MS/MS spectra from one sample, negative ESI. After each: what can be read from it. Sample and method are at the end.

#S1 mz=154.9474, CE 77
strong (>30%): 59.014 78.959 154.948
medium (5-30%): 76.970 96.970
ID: Likely inorganic or metal-containing ion. (p = 0.80) The spectrum may be mixed. Retention time: 8.6 min.

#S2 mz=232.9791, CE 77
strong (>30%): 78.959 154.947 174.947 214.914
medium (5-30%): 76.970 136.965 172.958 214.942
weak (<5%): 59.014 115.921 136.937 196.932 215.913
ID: Likely inorganic or metal-containing ion. (p = 0.80) The spectrum may be mixed. Retention time: 8.6 min.

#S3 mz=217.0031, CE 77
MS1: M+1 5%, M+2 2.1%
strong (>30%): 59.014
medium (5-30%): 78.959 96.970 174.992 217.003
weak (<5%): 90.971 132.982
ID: Formula candidates: C4H11O6P2- (score 0.25, explains 55%). Precursor loses C2H2O to 174.992. Low-mass fragments fit 59.014 C2H3O2-. Retention time: 8.6 min.

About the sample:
Organism: Mus musculus
MS platform: Thermo orbitrap exploris 240
Material: differentiated brown adipocytes
Treatment: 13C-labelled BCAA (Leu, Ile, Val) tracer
Genotype: control (empty vector)
Time: 6 h
Sample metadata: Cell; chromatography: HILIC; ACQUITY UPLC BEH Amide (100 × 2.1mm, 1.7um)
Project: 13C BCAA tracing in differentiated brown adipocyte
